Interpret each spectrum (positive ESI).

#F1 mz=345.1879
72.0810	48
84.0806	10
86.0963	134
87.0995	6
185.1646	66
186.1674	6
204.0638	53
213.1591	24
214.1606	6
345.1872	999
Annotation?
Best ion formula, uncertain: C13H25N6O5+. The call may need more than this one scan. RT = 2.9 min.
Fragment ions: 345.1872 = C13H25N6O5+ (precursor); 213.1591 = C11H21N2O2+ loss of C2H4N4O3; 185.1646 = C10H21N2O+ loss of C3H4N4O4; 86.0963 = C5H12N+; 84.0806 = C5H10N+; 72.0810 = C4H10N+

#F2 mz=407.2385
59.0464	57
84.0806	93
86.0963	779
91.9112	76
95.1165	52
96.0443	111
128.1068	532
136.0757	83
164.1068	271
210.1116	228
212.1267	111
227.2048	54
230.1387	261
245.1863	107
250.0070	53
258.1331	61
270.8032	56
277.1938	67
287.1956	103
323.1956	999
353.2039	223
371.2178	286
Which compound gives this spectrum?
Best ion formula, uncertain: C18H35N2O8+. RT = 3.0 min.
Fragment ions: 371.2178 = C18H31N2O6+ loss of 2 H2O; 323.1956 = C17H27N2O4+ loss of CH8O4; 287.1956 = C14H27N2O4+ loss of C4H8O4; 258.1331 = C12H20NO5+ loss of C6H15NO3; 245.1863 = C12H25N2O3+ loss of C6H10O5; 230.1387 = C11H20NO4+ loss of C7H15NO4; 210.1116 = C11H16NO3+ loss of C7H19NO5; 164.1068 = C10H14NO+; 136.0757 = C8H10NO+; 128.1068 = C7H14NO+; 96.0443 = C5H6NO+; 86.0963 = C5H12N+; 84.0806 = C5H10N+

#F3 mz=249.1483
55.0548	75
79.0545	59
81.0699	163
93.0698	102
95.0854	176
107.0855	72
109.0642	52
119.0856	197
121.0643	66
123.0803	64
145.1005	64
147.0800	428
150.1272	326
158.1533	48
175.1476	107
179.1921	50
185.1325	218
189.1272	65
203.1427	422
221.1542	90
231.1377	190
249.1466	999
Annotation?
Losses from the precursor: H2O to 231.1377, CH2O2 to 203.1427, CH2O2 + H2O to 185.1325, C2H2O3 to 175.1476. By mass alone: 145.1005 C11H13+, 123.0803 C8H11O+, 119.0856 C9H11+, 107.0855 C8H11+, 95.0854 C7H11+, 93.0698 C7H9+, 81.0699 C6H9+, 79.0545 C6H7+, 55.0548 C4H7+. Formula: undetermined. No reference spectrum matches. RT = 2.9 min

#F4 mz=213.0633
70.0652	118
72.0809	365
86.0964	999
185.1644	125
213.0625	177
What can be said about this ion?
The ion is C10H10N2NaO2+. Another ion of the same compound would help confirm this. Some main peaks are unassigned, so the spectrum may be mixed. RT = 2.9 min

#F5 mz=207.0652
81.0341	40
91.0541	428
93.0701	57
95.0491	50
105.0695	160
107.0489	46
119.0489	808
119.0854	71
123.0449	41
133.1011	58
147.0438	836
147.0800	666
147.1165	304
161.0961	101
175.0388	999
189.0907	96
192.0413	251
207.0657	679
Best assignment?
[M+H-H2O]+ of C11H12O5, probably Sinapic acid, COc1cc(C=CC(=O)O)cc(OC)c1O. Likely class: Cinnamic acids and derivatives. RT = 3.0 min.
Fragment ions: 207.0657 = C11H11O4+ (precursor); 192.0413 = C10H8O4+•; 175.0388 = C10H7O3+ loss of CH4O; 147.0438 = C9H7O2+ coumaroyl acylium; 123.0449 = C7H7O2+ loss of C4H4O2; 119.0854 = C9H11+ loss of C2O4; 119.0489 = C8H7O+ loss of C3H4O3; 107.0489 = C7H7O+ loss of C4H4O3; 105.0695 = C8H9+ loss of C3H2O4; 95.0491 = C6H7O+ loss of C5H4O3; 93.0701 = C7H9+ loss of C4H2O4; 91.0541 = C7H7+ benzyl/tropylium; 81.0341 = C5H5O+ loss of C6H6O3
Possible structures for C11H12O5 [M+H-H2O]+ (probability): Sinapic acid, COc1cc(C=CC(=O)O)cc(OC)c1O 0.85; not listed 0.15

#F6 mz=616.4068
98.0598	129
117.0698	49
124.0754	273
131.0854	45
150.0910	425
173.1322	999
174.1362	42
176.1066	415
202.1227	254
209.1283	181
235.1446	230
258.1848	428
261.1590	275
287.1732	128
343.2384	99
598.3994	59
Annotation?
By mass alone: 173.1322 C13H17+, 150.0910 C9H12NO+, 124.0754 C7H10NO+, 98.0598 C5H8NO+. Formula: undetermined. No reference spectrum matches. RT = 3.0 min

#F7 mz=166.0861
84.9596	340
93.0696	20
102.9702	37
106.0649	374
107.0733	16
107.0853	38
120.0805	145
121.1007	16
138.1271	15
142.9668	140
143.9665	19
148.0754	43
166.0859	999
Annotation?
Ion C9H12NO2+, likely [M+H]+ of C9H11NO2; structure open. RT = 3.0 min.
Fragment ions: 166.0859 = C9H12NO2+ (precursor); 148.0754 = C9H10NO+ loss of H2O; 120.0805 = C8H10N+ loss of CH2O2; 107.0853 = C8H11+ loss of CHNO2; 106.0649 = C7H8N+ loss of C2H4O2; 93.0696 = C7H9+ loss of C2H3NO2
Possible structures for C9H11NO2 [M+H]+ (probability): 3-(4-Aminophenyl)propionic acid, Nc1ccc(CCC(=O)O)cc1 0.42; 3-(3-aminophenyl)propanoic acid, Nc1cccc(CCC(=O)O)c1 0.03; not listed 0.55

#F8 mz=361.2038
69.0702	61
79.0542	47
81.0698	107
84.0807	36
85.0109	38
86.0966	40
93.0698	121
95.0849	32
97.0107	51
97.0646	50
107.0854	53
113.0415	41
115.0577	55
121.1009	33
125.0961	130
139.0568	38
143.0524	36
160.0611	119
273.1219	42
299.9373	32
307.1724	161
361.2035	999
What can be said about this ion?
Losses from the precursor: 3 H2O to 307.1724. By mass alone: 125.0961 C8H13O+, 121.1009 C9H13+, 107.0854 C8H11+, 97.0646 C6H9O+, 95.0849 C7H11+, 93.0698 C7H9+, 86.0966 C5H12N+, 84.0807 C5H10N+, 81.0698 C6H9+, 79.0542 C6H7+, 69.0702 C5H9+. Possible markers: 86.0966 (leucine or isoleucine immonium), 84.0807 (lysine or pipecolate immonium). Formula: undetermined. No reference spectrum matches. RT = 2.9 min

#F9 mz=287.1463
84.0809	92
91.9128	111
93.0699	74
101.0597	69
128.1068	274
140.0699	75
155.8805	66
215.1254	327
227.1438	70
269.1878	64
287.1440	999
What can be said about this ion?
By mass alone: 128.1068 C7H14NO+, 101.0597 C5H9O2+, 93.0699 C7H9+, 84.0809 C5H10N+. Possible markers: 84.0809 (lysine or pipecolate immonium). Formula: undetermined. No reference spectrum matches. RT = 3.0 min

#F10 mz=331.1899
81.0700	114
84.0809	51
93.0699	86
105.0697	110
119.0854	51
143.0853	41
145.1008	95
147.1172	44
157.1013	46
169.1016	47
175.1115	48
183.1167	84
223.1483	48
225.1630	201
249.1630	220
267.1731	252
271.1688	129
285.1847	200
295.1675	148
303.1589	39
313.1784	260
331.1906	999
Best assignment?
Losses from the precursor: H2O to 313.1784, CH2O2 to 285.1847, C2H4O2 to 271.1688, CH2O2 + H2O to 267.1731. By mass alone: 169.1016 C13H13+, 157.1013 C12H13+, 147.1172 C11H15+, 145.1008 C11H13+, 143.0853 C11H11+, 119.0854 C9H11+, 105.0697 C8H9+, 93.0699 C7H9+, 84.0809 C5H10N+, 81.0700 C6H9+. Possible markers: 84.0809 (lysine or pipecolate immonium). Formula: undetermined. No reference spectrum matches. RT = 2.8 min

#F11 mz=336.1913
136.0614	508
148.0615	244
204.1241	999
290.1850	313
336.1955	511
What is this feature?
Losses from the precursor: CH2O2 to 290.1850. By mass alone: 148.0615 C6H6N5+, 136.0614 C5H6N5+. Possible markers: 136.0614 (protonated adenine). Formula: undetermined. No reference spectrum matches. RT = 2.9 min

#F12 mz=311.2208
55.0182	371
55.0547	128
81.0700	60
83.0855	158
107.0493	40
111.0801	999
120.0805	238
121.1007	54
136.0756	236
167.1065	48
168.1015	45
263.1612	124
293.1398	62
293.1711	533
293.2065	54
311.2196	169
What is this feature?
By mass alone: 121.1007 C9H13+, 120.0805 C8H10N+, 111.0801 C7H11O+, 83.0855 C6H11+, 81.0700 C6H9+, 55.0547 C4H7+, 55.0182 C3H3O+. Possible markers: 120.0805 (phenylalanine immonium). Formula: undetermined. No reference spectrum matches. RT = 3.0 min

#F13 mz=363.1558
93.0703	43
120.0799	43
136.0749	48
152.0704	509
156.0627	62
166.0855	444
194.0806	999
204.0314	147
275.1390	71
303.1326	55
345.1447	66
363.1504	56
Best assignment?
Best ion formula, uncertain: C18H23N2O6+. RT = 2.9 min.
Fragment ions: 363.1504 = C18H23N2O6+ (precursor); 345.1447 = C18H21N2O5+ loss of H2O; 303.1326 = C16H19N2O4+ loss of C2H4O2; 275.1390 = C15H19N2O3+ loss of C3H4O3; 194.0806 = C10H12NO3+ loss of C8H11NO3; 166.0855 = C9H12NO2+ loss of C9H11NO4; 152.0704 = C8H10NO2+; 136.0749 = C8H10NO+; 120.0799 = C8H10N+; 93.0703 = C7H9+

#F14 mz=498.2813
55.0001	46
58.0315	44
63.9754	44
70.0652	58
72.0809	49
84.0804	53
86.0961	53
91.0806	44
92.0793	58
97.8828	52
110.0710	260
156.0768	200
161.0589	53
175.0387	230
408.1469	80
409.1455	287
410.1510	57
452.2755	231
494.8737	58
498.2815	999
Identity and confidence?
Best ion formula, uncertain: C24H40N3O8+. This scan alone may not settle the call. RT = 2.8 min.
Fragment ions: 498.2815 = C24H40N3O8+ (precursor); 452.2755 = C23H38N3O6+ loss of CH2O2; 175.0387 = C10H7O3+; 161.0589 = C10H9O2+; 156.0768 = C6H10N3O2+; 110.0710 = C5H8N3+; 86.0961 = C5H12N+; 84.0804 = C5H10N+; 72.0809 = C4H10N+; 70.0652 = C4H8N+

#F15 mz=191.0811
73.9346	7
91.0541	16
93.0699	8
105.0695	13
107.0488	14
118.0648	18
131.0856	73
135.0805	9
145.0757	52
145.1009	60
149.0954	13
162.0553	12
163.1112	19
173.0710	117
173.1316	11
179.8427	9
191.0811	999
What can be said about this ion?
Ion C10H11N2O2+, likely [M+H]+ of C10H10N2O2; structure open. RT = 2.9 min.
Fragment ions: 191.0811 = C10H11N2O2+ (precursor); 173.0710 = C10H9N2O+ loss of H2O; 162.0553 = C9H8NO2+ loss of CH3N; 145.0757 = C9H9N2+ loss of CH2O2; 135.0805 = C9H11O+ loss of CN2O; 118.0648 = C8H8N+ loss of C2H3NO2; 107.0488 = C7H7O+ loss of C3H4N2O; 105.0695 = C8H9+ loss of C2H2N2O2; 93.0699 = C7H9+ loss of C3H2N2O2; 91.0541 = C7H7+ loss of C3H4N2O2

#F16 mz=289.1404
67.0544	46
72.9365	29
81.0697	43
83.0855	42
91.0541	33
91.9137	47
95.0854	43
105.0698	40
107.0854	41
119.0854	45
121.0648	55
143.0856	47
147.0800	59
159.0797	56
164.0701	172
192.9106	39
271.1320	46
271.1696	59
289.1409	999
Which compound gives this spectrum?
Best ion formula, uncertain: C15H22NaO4+. RT = 3.0 min.
Fragment ions: 289.1409 = C15H22NaO4+ (precursor); 159.0797 = C11H11O+ loss of C4H11NaO3; 147.0800 = C10H11O+ loss of C5H11NaO3; 143.0856 = C11H11+ loss of C4H11NaO4; 121.0648 = C8H9O+ loss of C7H13NaO3; 119.0854 = C9H11+ loss of C6H11NaO4; 107.0854 = C8H11+ loss of C7H11NaO4; 105.0698 = C8H9+ loss of C7H13NaO4; 95.0854 = C7H11+ loss of C8H11NaO4; 91.0541 = C7H7+ loss of C8H15NaO4; 83.0855 = C6H11+; 81.0697 = C6H9+; 67.0544 = C5H7+

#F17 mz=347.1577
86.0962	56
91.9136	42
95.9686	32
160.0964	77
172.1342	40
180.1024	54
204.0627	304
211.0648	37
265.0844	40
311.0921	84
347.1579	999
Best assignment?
By mass alone: 160.0964 C7H14NO3+, 86.0962 C5H12N+. Possible markers: 86.0962 (leucine or isoleucine immonium). Formula: undetermined. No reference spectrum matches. RT = 2.8 min

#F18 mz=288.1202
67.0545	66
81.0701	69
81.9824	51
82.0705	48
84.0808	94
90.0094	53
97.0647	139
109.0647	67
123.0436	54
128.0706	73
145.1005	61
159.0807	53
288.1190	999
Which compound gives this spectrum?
Best ion formula, uncertain: C14H19NNaO4+. This scan alone may not settle the call. RT = 2.8 min.
Fragment ions: 288.1190 = C14H19NNaO4+ (precursor); 159.0807 = C11H11O+ loss of C3H8NNaO3; 145.1005 = C11H13+ loss of C3H6NNaO4; 128.0706 = C6H10NO2+ loss of C8H9NaO2; 123.0436 = C7H7O2+ loss of C7H12NNaO2; 109.0647 = C7H9O+ loss of C7H10NNaO3; 97.0647 = C6H9O+ loss of C8H10NNaO3; 84.0808 = C5H10N+; 81.0701 = C6H9+; 67.0545 = C5H7+
Possible structures for C14H19NO4 [M+Na]+ (probability): (4-nitrophenyl) octanoate, CCCCCCCC(=O)Oc1ccc([N+](=O)[O-])cc1 0.18; CNC(=O)CC(C(=O)O)c1ccc(OC(C)C)cc1 0.04; not listed 0.78

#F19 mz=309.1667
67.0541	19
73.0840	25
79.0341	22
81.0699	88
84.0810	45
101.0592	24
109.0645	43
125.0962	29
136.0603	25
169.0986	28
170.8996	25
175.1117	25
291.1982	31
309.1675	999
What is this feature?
By mass alone: 125.0962 C8H13O+, 109.0645 C7H9O+, 84.0810 C5H10N+, 81.0699 C6H9+, 67.0541 C5H7+. Possible markers: 84.0810 (lysine or pipecolate immonium). Formula: undetermined. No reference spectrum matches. RT = 2.9 min

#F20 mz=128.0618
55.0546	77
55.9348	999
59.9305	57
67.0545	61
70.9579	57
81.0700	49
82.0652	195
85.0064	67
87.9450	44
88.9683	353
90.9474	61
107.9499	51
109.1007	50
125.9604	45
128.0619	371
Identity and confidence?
Likely inorganic or metal-containing ion. RT = 3.0 min

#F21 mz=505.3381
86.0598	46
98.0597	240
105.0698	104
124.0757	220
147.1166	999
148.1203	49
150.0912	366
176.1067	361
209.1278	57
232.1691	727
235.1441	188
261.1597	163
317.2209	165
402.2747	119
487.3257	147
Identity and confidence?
By mass alone: 150.0912 C9H12NO+, 147.1166 C11H15+, 124.0757 C7H10NO+, 105.0698 C8H9+, 98.0597 C5H8NO+. Tentative formulas, best first: C27H45N4O5+ (98% of fragment height). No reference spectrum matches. RT = 2.9 min

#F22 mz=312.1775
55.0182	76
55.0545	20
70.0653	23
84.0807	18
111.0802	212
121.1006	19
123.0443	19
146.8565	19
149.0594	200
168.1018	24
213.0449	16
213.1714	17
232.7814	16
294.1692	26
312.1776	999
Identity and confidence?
Best ion formula, uncertain: C14H27NNaO5+. Another ion of the same compound would help confirm this. RT = 3.0 min.
Fragment ions: 312.1776 = C14H27NNaO5+ (precursor); 168.1018 = C9H14NO2+ loss of C5H13NaO3; 149.0594 = C9H9O2+ loss of C5H18NNaO3; 123.0443 = C7H7O2+ loss of C7H20NNaO3; 121.1006 = C9H13+ loss of C5H14NNaO5; 111.0802 = C7H11O+; 84.0807 = C5H10N+; 70.0653 = C4H8N+; 55.0545 = C4H7+; 55.0182 = C3H3O+

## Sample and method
Source: Mus musculus
Instrument: Q Exactive
Sleep: sleep deprivation
Strain: C57BL/6N
Extract: methanol-water (1:1)
Treatment: MV
Time: surgery
Method: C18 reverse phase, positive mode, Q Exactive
Material: stool
Latitude and longitude as deposited: 42.06 N, 87.67 W
Project: ONR Primary - Stool
